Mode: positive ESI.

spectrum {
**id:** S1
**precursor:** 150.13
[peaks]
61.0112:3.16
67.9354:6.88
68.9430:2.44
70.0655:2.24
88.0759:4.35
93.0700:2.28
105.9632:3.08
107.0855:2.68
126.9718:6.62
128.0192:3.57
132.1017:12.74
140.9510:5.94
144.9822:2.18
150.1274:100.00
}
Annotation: By mass alone: 70.0655 C4H8N+. Retention time: 3.2 min.

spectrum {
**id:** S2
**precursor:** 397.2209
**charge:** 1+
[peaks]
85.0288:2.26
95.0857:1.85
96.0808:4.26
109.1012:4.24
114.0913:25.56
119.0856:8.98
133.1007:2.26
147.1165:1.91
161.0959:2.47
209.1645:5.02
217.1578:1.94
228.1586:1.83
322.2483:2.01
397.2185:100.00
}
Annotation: By mass alone: 161.0959 C11H13O+, 147.1165 C11H15+, 119.0856 C9H11+, 114.0913 C6H12NO+, 109.1012 C8H13+, 96.0808 C6H10N+, 95.0857 C7H11+, 85.0288 C4H5O2+. Retention time: 3.2 min.

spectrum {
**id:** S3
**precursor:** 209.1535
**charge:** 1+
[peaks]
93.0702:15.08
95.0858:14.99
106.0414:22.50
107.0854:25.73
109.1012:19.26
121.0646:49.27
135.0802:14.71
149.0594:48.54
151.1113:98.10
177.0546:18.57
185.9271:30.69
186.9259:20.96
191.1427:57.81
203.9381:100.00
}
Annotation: By mass alone: 151.1113 C10H15O+, 135.0802 C9H11O+, 121.0646 C8H9O+, 109.1012 C8H13+, 107.0854 C8H11+, 95.0858 C7H11+, 93.0702 C7H9+. Retention time: 3.2 min.

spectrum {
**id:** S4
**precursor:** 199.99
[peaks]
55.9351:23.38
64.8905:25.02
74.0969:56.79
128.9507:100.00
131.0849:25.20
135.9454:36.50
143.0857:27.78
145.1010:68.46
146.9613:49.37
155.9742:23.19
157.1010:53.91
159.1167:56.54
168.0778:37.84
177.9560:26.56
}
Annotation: Reads as iron adduct ion (FeC4H13O3Cl+). A better scan would help confirm this. Estimated probability 0.92. Retention time: 3.2 min.

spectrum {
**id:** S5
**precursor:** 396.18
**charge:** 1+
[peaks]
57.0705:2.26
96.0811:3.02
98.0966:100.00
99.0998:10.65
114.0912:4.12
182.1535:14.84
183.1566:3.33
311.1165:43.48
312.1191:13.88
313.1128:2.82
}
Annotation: By mass alone: 98.0966 C6H12N+. Retention time: 3.2 min.

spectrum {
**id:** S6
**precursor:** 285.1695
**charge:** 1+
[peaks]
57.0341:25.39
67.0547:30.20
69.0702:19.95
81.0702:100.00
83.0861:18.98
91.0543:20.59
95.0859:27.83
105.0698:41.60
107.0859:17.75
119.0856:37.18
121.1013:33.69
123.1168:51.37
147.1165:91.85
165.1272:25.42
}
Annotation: By mass alone: 165.1272 C11H17O+, 147.1165 C11H15+, 123.1168 C9H15+, 119.0856 C9H11+, 107.0859 C8H11+, 105.0698 C8H9+, 95.0859 C7H11+, 91.0543 C7H7+, 81.0702 C6H9+, 69.0702 C5H9+, 67.0547 C5H7+. Retention time: 3.2 min.

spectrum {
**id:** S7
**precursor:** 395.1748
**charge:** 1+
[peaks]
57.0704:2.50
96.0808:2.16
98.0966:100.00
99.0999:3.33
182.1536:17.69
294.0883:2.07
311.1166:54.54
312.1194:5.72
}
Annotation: By mass alone: 98.0966 C6H12N+. Retention time: 3.2 min.

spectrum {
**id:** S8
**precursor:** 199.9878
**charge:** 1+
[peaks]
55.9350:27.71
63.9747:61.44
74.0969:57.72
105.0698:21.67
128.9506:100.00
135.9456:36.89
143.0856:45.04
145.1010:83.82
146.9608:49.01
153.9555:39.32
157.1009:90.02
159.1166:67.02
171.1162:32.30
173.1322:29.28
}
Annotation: Reads as iron adduct ion (FeC5H8N2O3+). A better scan would help confirm this. Estimated probability 0.94. Retention time: 3.3 min.

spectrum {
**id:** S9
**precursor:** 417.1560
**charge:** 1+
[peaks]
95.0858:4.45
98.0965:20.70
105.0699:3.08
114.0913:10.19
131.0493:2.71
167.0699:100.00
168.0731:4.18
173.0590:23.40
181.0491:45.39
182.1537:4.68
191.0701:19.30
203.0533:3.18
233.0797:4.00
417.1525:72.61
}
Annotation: By mass alone: 114.0913 C6H12NO+, 98.0965 C6H12N+. Retention time: 3.3 min.

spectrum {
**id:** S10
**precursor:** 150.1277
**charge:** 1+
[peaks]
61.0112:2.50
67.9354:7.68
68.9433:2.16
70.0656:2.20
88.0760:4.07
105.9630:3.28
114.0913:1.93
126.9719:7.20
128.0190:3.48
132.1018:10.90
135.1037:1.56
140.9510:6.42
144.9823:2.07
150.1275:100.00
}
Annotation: By mass alone: 70.0656 C4H8N+. Retention time: 3.3 min.

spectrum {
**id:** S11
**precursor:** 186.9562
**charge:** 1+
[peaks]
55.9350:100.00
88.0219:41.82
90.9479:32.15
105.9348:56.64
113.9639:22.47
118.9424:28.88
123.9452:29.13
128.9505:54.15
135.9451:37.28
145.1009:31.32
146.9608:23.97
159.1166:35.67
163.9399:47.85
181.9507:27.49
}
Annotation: Reads as inorganic or metal-containing ion. Estimated probability 0.80. Retention time: 3.3 min.

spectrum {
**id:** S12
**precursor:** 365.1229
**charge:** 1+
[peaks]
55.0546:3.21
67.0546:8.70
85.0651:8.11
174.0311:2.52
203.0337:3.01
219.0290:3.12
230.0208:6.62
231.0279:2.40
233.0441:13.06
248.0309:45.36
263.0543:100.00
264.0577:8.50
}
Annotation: By mass alone: 85.0651 C5H9O+, 67.0546 C5H7+. Retention time: 3.3 min.

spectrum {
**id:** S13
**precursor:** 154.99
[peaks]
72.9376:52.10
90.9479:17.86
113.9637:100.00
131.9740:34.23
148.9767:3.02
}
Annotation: Reads as inorganic or metal-containing ion. Estimated probability 0.80. Retention time: 3.4 min.

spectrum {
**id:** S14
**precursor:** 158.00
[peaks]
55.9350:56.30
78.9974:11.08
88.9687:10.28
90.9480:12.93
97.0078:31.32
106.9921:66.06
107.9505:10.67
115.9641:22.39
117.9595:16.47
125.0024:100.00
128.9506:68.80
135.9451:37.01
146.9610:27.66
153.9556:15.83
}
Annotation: Reads as inorganic or metal-containing ion. Estimated probability 0.80. Retention time: 3.4 min.

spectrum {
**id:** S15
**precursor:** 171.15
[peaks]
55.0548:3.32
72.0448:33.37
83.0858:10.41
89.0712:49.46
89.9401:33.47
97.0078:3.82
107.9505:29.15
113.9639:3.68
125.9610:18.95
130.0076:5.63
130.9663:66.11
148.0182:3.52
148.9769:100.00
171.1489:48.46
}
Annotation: By mass alone: 89.0712 C3H9N2O+, 83.0858 C6H11+, 72.0448 C3H6NO+. Retention time: 3.4 min.

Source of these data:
Sample origin: Euphorbiaceae
Mass spectrometer: Q-Exactive Plus
Preparation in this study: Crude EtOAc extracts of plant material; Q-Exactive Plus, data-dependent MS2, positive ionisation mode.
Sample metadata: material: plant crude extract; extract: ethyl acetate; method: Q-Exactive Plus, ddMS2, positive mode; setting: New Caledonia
Data set: New Caledonian Euphorbiaceae part1
Keywords: euphorbiaceae, new-caledonia
MassIVE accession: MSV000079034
